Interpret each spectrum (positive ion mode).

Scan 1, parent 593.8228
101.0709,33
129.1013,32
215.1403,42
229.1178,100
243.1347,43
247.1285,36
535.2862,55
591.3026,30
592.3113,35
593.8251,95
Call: Small ions: 101.0709 C4H9N2O+. Formula: undetermined. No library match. RT 195 s.

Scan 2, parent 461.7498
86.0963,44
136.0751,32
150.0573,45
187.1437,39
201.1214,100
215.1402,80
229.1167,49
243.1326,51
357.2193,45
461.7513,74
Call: Small ions: 136.0751 C8H10NO+, 86.0963 C5H12N+. Often a marker: 136.0751 (tyrosine immonium), 86.0963 (leucine or isoleucine immonium); isomers are possible. Formula: undetermined. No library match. RT 196 s.

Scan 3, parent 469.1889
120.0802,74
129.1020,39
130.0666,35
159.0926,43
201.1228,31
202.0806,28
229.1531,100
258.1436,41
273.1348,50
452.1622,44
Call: Mass differences fit NH3 to 452.1622. Small ions: 129.1020 C6H13N2O+, 120.0802 C8H10N+. Often a marker: 120.0802 (phenylalanine immonium); isomers are possible. Formula: undetermined. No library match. RT 196 s.

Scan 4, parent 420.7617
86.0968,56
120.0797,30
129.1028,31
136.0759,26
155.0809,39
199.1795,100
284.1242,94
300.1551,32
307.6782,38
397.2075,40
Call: Small ions: 155.0809 C7H11N2O2+. Formula: undetermined. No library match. RT 196 s.

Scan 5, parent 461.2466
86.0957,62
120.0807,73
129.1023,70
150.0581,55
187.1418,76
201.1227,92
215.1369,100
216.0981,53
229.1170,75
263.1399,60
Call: Small ions: 129.1023 C6H13N2O+, 120.0807 C8H10N+, 86.0957 C5H12N+. Often a marker: 120.0807 (phenylalanine immonium), 86.0957 (leucine or isoleucine immonium); isomers are possible. Formula: undetermined. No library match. RT 197 s.

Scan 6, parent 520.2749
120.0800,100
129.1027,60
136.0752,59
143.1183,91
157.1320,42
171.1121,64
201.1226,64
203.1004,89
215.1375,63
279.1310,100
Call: Best ion formula, uncertain: C25H38N5O7+. This scan alone may not settle the call. RT 197 s.
Peaks:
- 120.0800 C8H10N+
- 129.1027 C6H13N2O+
- 136.0752 C8H10NO+
- 143.1183 C7H15N2O+
- 171.1121 C8H15N2O2+
- 201.1226 C9H17N2O3+
Chance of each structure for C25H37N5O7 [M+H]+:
- CCOC(=O)C(NC(=O)CNC(=O)C(Cc1ccccc1)NC(=O)C(CC(C)C)NC(=O)CN)C(C)=O (0.10)
- CCC(C)C(NC(=O)C(CC(C)C)NC(=O)O)C(=O)C(=O)NCC(=O)NC(Cc1ccccc1)C(N)=O (0.04)
- none of these (0.86)

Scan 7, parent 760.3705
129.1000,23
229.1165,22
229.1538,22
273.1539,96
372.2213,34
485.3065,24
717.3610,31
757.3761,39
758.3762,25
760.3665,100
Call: Formula: undetermined. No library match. RT 198 s.

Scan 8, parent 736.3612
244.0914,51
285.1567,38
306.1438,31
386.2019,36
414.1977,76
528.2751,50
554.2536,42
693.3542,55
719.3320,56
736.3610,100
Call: Mass differences fit HNCO to 693.3542. Formula: undetermined. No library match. RT 198 s.

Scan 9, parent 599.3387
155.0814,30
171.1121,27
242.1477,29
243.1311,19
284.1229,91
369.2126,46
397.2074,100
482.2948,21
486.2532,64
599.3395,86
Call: C27H47N6O9+; most likely C27H46N6O9 as [M+H]+. No structure assigned. RT 198 s.
Peaks:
- 155.0814 C7H11N2O2+
- 171.1121 C8H15N2O2+
- 242.1477 C9H18N6O2+•
- 243.1311 C9H17N5O3+•
- 284.1229 C12H18N3O5+
- 369.2126 C17H29N4O5+
- 397.2074 C18H29N4O6+
- 482.2948 C23H40N5O6+
- 486.2532 C21H36N5O8+
- 599.3395 C27H47N6O9+ precursor

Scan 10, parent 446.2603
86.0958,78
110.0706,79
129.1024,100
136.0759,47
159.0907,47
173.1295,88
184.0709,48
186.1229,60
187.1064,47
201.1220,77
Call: Small ions: 136.0759 C8H10NO+, 110.0706 C5H8N3+, 86.0958 C5H12N+. Often a marker: 136.0759 (tyrosine immonium), 110.0706 (histidine immonium); isomers are possible. Formula: undetermined. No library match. RT 199 s.

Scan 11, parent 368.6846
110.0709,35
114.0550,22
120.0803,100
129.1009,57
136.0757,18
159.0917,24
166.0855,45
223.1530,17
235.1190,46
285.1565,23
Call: Small ions: 159.0917 C10H11N2+, 136.0757 C8H10NO+, 120.0803 C8H10N+, 114.0550 C5H8NO2+, 110.0709 C5H8N3+. Often a marker: 159.0917 (tryptophan immonium), 136.0757 (tyrosine immonium), 120.0803 (phenylalanine immonium); isomers are possible. Formula: undetermined. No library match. RT 199 s.

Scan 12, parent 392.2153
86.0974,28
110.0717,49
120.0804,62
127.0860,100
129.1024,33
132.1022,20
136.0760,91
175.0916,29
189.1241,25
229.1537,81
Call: Best ion formula, uncertain: C20H30N3O5+. This scan alone may not settle the call. RT 200 s.
Peaks:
- 110.0717 C5H8N3+
- 120.0804 C8H10N+
- 127.0860 C6H11N2O+
- 129.1024 C6H13N2O+
- 132.1022 C6H14NO2+
- 136.0760 C8H10NO+
- 229.1537 C11H21N2O3+
Chance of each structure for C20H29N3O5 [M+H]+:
- Tyr-Ile-Pro, CCC(C)C(NC(=O)C(N)Cc1ccc(O)cc1)C(=O)N1CCCC1C(=O)O (0.09)
- Leu-Tyr-Pro, CC(C)CC(N)C(=O)NC(Cc1ccc(O)cc1)C(=O)N1CCCC1C(=O)O (0.07)
- Tyr-Leu-Pro, CC(C)CC(NC(=O)C(N)Cc1ccc(O)cc1)C(=O)N1CCCC1C(=O)O (0.05)
- none of these (0.79)

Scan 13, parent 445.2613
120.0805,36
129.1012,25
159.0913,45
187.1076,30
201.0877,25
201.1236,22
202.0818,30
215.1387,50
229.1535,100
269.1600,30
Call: Small ions: 159.0913 C10H11N2+, 120.0805 C8H10N+. Often a marker: 159.0913 (tryptophan immonium), 120.0805 (phenylalanine immonium); isomers are possible. Formula: undetermined. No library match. RT 200 s.

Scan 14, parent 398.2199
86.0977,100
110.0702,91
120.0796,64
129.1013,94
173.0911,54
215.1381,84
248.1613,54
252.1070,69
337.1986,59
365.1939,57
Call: Small ions: 173.0911 C7H13N2O3+. Formula: undetermined. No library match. RT 200 s.

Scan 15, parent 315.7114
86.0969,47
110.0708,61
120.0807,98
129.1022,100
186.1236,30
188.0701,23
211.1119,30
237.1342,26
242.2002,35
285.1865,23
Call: Small ions: 110.0708 C5H8N3+. Often a marker: 110.0708 (histidine immonium); isomers are possible. Formula: undetermined. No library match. RT 200 s.

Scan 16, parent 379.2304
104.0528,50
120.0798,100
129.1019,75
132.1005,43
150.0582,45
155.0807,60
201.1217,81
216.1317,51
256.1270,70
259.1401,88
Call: Small ions: 155.0807 C7H11N2O2+, 129.1019 C6H13N2O+. Formula: undetermined. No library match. RT 200 s.

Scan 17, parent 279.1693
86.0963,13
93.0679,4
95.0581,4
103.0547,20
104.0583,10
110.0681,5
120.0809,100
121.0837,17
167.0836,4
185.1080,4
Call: C15H23N2O3+; most likely C15H22N2O3 as [M+H]+. No structure assigned. Class: Carboxylic acids and derivatives. This scan alone may not settle the call. RT 201 s.
Peaks:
- 86.0963 C5H12N+
- 103.0547 C8H7+
- 120.0809 C8H10N+

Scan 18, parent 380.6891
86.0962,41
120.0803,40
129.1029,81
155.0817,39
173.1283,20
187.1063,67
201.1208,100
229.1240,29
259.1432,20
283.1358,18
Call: Small ions: 173.1283 C8H17N2O2+, 120.0803 C8H10N+, 86.0962 C5H12N+. Often a marker: 120.0803 (phenylalanine immonium), 86.0962 (leucine or isoleucine immonium); isomers are possible. Formula: undetermined. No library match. RT 202 s.

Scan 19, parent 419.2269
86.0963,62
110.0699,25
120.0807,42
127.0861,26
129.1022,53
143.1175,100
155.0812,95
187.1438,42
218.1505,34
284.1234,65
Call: Small ions: 155.0812 C7H11N2O2+, 143.1175 C7H15N2O+, 129.1022 C6H13N2O+, 127.0861 C6H11N2O+, 120.0807 C8H10N+, 86.0963 C5H12N+. Often a marker: 120.0807 (phenylalanine immonium), 86.0963 (leucine or isoleucine immonium); isomers are possible. Formula: undetermined. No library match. RT 202 s.

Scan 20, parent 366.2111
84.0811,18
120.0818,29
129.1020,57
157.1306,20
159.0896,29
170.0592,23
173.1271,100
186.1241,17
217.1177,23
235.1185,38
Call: Small ions: 129.1020 C6H13N2O+. Formula: undetermined. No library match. RT 203 s.

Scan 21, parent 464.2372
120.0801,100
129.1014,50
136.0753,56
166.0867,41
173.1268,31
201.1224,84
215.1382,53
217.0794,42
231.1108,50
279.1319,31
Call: Small ions: 136.0753 C8H10NO+, 129.1014 C6H13N2O+, 120.0801 C8H10N+. Often a marker: 136.0753 (tyrosine immonium), 120.0801 (phenylalanine immonium); isomers are possible. Formula: undetermined. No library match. RT 203 s.

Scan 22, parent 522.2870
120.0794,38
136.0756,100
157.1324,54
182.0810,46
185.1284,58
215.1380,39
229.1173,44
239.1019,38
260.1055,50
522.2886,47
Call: Small ions: 136.0756 C8H10NO+. Often a marker: 136.0756 (tyrosine immonium); isomers are possible. Formula: undetermined. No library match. RT 204 s.

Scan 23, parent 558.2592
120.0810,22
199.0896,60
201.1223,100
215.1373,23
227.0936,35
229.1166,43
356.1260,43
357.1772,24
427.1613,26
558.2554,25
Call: Formula: undetermined. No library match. RT 204 s.

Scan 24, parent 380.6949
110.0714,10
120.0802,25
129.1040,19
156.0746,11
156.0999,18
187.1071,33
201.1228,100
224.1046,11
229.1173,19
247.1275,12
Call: Small ions: 120.0802 C8H10N+, 110.0714 C5H8N3+. Often a marker: 120.0802 (phenylalanine immonium); isomers are possible. Formula: undetermined. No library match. RT 204 s.

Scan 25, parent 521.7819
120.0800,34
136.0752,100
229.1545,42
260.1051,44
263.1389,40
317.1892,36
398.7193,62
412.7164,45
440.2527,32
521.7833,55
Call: Small ions: 136.0752 C8H10NO+, 120.0800 C8H10N+. Often a marker: 136.0752 (tyrosine immonium), 120.0800 (phenylalanine immonium); isomers are possible. Formula: undetermined. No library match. RT 205 s.

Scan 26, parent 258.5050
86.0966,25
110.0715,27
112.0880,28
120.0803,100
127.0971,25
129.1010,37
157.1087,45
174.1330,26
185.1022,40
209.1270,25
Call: Formula: undetermined. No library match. RT 206 s.

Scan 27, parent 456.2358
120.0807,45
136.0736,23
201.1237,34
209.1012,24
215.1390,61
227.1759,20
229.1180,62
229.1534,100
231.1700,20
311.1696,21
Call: Small ions: 120.0807 C8H10N+. Often a marker: 120.0807 (phenylalanine immonium); isomers are possible. Formula: undetermined. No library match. RT 206 s.

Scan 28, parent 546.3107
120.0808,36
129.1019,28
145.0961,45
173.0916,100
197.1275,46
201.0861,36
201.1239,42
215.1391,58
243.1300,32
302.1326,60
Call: Small ions: 173.0916 C7H13N2O3+, 129.1019 C6H13N2O+, 120.0808 C8H10N+. Often a marker: 120.0808 (phenylalanine immonium); isomers are possible. Formula: undetermined. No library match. RT 206 s.

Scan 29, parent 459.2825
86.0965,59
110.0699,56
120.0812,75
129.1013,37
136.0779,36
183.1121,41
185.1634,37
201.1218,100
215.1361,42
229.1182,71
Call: Small ions: 86.0965 C5H12N+. Often a marker: 86.0965 (leucine or isoleucine immonium); isomers are possible. Formula: undetermined. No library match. RT 206 s.

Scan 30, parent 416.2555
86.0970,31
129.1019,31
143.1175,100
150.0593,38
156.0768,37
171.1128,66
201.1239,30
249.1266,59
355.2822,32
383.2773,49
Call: Small ions: 171.1128 C8H15N2O2+, 143.1175 C7H15N2O+, 129.1019 C6H13N2O+. Formula: undetermined. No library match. RT 207 s.

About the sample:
Sample origin: Homo sapiens
MS platform: maXis
Preparation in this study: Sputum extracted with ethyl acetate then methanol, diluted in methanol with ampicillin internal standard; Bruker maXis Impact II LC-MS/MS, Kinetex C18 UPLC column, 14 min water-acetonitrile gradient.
Clinical group: cystic fibrosis
Material: sputum
Extract: ethyl acetate and methanol
Method: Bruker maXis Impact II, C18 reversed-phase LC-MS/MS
Data set: Longitudinal CF Sputum Samples
Repository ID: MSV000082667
